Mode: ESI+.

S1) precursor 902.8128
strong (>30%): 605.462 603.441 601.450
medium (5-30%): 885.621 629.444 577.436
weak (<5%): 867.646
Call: Tentative composition C57H108NO6+. Some main peaks are unassigned, so the spectrum may be mixed. It comes off at 28.1 min.

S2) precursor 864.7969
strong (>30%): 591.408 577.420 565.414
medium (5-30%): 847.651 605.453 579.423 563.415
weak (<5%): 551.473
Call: Tentative composition C54H106NO6+. A better scan would help confirm this. Some main peaks are unassigned, so the spectrum may be mixed. It comes off at 28.2 min.

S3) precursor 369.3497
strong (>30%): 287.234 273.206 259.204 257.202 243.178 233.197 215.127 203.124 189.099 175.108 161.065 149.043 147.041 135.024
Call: Tentative composition C27H45+. A better scan would help confirm this. Some main peaks are unassigned, so the spectrum may be mixed. It comes off at 28.2 min.

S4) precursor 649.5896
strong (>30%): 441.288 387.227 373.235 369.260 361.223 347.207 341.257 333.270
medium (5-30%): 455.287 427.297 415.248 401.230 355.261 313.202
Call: Tentative composition C45H77O2+. A better scan would help confirm this. Some main peaks are unassigned, so the spectrum may be mixed. It comes off at 28.2 min.

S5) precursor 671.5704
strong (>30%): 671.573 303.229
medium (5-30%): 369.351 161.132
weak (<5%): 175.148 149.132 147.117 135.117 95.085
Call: Tentatively the lipid CE 18:2 (C45H76O2, [M+Na]+). Estimated probability 0.58. It comes off at 28.2 min.
Peak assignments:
- m/z 671.573 C45H76NaO2+ (precursor)
- m/z 369.351 C27H45+
- m/z 303.229 C18H32NaO2+
- m/z 161.132 C12H17+
- m/z 147.117 C11H15+

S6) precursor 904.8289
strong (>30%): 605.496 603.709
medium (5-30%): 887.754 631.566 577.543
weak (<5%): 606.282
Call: Tentative composition C57H110NO6+. It comes off at 28.3 min.

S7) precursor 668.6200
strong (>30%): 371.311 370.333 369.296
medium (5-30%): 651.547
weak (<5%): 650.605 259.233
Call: Tentative composition C41H82NO5+. A better scan would help confirm this. It comes off at 28.3 min.

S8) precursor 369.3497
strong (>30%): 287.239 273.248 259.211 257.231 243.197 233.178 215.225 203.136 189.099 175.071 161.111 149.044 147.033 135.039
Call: Ion formula C27H45+; adduct and structure open. A better scan would help confirm this. Some main peaks are unassigned, so the spectrum may be mixed. It comes off at 28.3 min.

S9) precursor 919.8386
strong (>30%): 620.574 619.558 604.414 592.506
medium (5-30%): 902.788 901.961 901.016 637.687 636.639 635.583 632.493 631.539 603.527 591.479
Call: Tentative composition C57H111N2O6+. This ion alone may not settle the call. Estimated probability 0.79. It comes off at 28.3 min.
Peak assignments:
- m/z 637.687 C43H89O2+
- m/z 619.558 C35H75N2O6+
- m/z 592.506 C37H68O5+•

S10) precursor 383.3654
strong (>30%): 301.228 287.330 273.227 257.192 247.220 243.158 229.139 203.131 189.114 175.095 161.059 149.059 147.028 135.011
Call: Ion formula C28H47+; adduct and structure open. A better scan would help confirm this. Some main peaks are unassigned, so the spectrum may be mixed. It comes off at 28.4 min.

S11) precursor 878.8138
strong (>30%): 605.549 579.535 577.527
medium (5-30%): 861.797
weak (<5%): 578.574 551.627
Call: C55H108NO6+; most likely C55H104O6 as [M+NH4]+. No structure assigned. Class: Glycerolipids. A better scan would help confirm this. Estimated probability 0.93. It comes off at 28.4 min.
Peak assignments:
- m/z 605.549 C39H73O4+
- m/z 579.535 C37H71O4+

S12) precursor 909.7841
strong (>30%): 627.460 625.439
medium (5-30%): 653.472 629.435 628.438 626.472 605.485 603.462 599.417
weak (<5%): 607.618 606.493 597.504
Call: Ion formula C57H106NaO6+; adduct and structure open. A better scan would help confirm this. It comes off at 28.5 min.

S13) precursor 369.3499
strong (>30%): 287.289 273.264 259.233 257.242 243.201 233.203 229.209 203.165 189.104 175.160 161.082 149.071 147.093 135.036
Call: Ion formula C27H45+; adduct and structure open. A better scan would help confirm this. Some main peaks are unassigned, so the spectrum may be mixed. It comes off at 28.5 min.

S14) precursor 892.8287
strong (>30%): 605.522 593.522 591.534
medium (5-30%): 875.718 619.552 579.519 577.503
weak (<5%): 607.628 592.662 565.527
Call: Ion formula C56H110NO6+; adduct and structure open. A better scan would help confirm this. Some main peaks are unassigned, so the spectrum may be mixed. It comes off at 28.5 min.

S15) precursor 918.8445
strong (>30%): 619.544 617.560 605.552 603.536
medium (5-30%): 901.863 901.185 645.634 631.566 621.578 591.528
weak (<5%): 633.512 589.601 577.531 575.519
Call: Ion formula C58H112NO6+; adduct and structure open. It comes off at 28.6 min.

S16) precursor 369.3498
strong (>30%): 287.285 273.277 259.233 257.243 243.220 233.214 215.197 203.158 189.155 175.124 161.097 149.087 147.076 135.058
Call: Ion formula C27H45+; adduct and structure open. A better scan would help confirm this. Some main peaks are unassigned, so the spectrum may be mixed. It comes off at 28.6 min.

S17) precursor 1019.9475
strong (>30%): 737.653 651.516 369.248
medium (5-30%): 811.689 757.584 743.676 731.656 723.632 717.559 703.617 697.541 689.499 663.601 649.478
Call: Tentative composition C72H123O2+. A better scan would help confirm this. Some main peaks are unassigned, so the spectrum may be mixed. It comes off at 28.7 min.

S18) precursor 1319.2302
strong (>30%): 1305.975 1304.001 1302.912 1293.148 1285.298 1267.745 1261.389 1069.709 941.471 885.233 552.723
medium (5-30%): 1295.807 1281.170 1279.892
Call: Ion formula C90H160NO4+; adduct and structure open. This ion alone may not settle the call. Some main peaks are unassigned, so the spectrum may be mixed. It comes off at 28.7 min.

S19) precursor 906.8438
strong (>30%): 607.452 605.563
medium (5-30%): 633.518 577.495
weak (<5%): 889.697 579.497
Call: Tentative composition C57H112NO6+. It comes off at 28.7 min.

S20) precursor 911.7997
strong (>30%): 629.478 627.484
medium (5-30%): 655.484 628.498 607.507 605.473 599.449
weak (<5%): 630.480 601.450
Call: Ion formula C57H108NaO6+; adduct and structure open. This ion alone may not settle the call. It comes off at 28.8 min.

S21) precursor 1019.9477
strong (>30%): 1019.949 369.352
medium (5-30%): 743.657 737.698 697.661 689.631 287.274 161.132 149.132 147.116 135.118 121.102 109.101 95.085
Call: Tentative composition C72H123O2+. Estimated probability 0.59. It comes off at 28.8 min.
Chance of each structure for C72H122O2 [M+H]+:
- 40% CC(C)CCCC(C)C1CCC2C3CC=C4CC(CCCCCCCCC=CCCCCCCCC(=O)OC5CCC6(C)C(=CCC7C6CCC6(C)C(C(C)CCCC(C)C)CCC76)C5)CCC4(C)C3CCC12C
- 60% none of these
Peak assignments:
- m/z 1019.949 C72H123O2+ (precursor)
- m/z 737.698 C54H89+
- m/z 697.661 C51H85+
- m/z 369.352 C27H45+
- m/z 287.274 C21H35+
- m/z 161.132 C12H17+
- m/z 149.132 C11H17+
- m/z 147.116 C11H15+
- m/z 135.118 C10H15+
- m/z 109.101 C8H13+
- m/z 95.085 C7H11+

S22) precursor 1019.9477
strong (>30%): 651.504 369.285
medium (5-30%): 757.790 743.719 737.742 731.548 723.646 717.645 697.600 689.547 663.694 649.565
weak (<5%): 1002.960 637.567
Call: Tentative composition C72H123O2+. A better scan would help confirm this. Some main peaks are unassigned, so the spectrum may be mixed. It comes off at 28.8 min.

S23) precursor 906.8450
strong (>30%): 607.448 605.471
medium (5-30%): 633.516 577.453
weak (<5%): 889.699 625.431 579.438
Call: Ion formula C57H112NO6+; adduct and structure open. A better scan would help confirm this. Some main peaks are unassigned, so the spectrum may be mixed. It comes off at 28.9 min.

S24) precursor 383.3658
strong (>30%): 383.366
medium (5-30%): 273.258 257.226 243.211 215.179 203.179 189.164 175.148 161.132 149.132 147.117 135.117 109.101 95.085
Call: Ion formula C28H47+; adduct and structure open. Class: Steroids and steroid derivatives. Estimated probability 1.00. It comes off at 28.9 min.
Chance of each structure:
- 30% Campesterol, CC(C)C(C)CCC(C)C1CCC2C3CC=C4CC(O)CCC4(C)C3CCC12C as [M+H-H2O]+
- 4% 6alpha-hydroxycampestanol, CC(C)C(C)CCC(C)C1CCC2C3CC(O)C4CC(O)CCC4(C)C3CCC12C as [M+H-2H2O]+
- 66% none of these
Peak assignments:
- m/z 383.366 C28H47+ (precursor)
- m/z 273.258 C20H33+
- m/z 257.226 C19H29+
- m/z 243.211 C18H27+
- m/z 215.179 C16H23+
- m/z 203.179 C15H23+
- m/z 189.164 C14H21+
- m/z 175.148 C13H19+
- m/z 161.132 C12H17+
- m/z 149.132 C11H17+
- m/z 147.117 C11H15+
- m/z 135.117 C10H15+
- m/z 109.101 C8H13+
- m/z 95.085 C7H11+

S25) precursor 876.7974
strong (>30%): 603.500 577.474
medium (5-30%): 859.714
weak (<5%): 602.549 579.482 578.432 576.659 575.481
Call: Tentative composition C55H106NO6+. A better scan would help confirm this. It comes off at 28.9 min.

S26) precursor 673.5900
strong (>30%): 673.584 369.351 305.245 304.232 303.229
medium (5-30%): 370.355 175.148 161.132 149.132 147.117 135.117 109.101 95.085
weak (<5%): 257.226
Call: Tentatively the lipid CE 18:1 (C45H78O2, [M+Na]+). Estimated probability 0.51. It comes off at 28.9 min.
Peak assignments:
- m/z 673.584 C45H78NaO2+ (precursor)
- m/z 369.351 C27H45+
- m/z 305.245 C18H34NaO2+
- m/z 303.229 C18H32NaO2+
- m/z 257.226 C19H29+
- m/z 175.148 C13H19+
- m/z 161.132 C12H17+
- m/z 149.132 C11H17+
- m/z 147.117 C11H15+
- m/z 135.117 C10H15+
- m/z 109.101 C8H13+
- m/z 95.085 C7H11+

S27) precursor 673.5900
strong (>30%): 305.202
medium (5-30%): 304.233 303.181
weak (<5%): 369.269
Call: Ion formula C45H78NaO2+; adduct and structure open. A better scan would help confirm this. Some main peaks are unassigned, so the spectrum may be mixed. It comes off at 29.0 min.

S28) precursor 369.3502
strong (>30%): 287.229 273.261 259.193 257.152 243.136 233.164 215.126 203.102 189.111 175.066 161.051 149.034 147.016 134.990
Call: Ion formula C27H45+; adduct and structure open. A better scan would help confirm this. Some main peaks are unassigned, so the spectrum may be mixed. It comes off at 29.0 min.

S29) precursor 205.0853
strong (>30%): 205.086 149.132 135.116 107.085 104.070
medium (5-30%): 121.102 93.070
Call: Ion formula C12H13O3+; adduct and structure open. A better scan would help confirm this. It comes off at 29.0 min.

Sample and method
Organism or sample type: Homo sapiens
Instrument: LTQ Velos ETD
Method: LC-MS/MS lipidomics, positive mode
Material: blood plasma
Clinical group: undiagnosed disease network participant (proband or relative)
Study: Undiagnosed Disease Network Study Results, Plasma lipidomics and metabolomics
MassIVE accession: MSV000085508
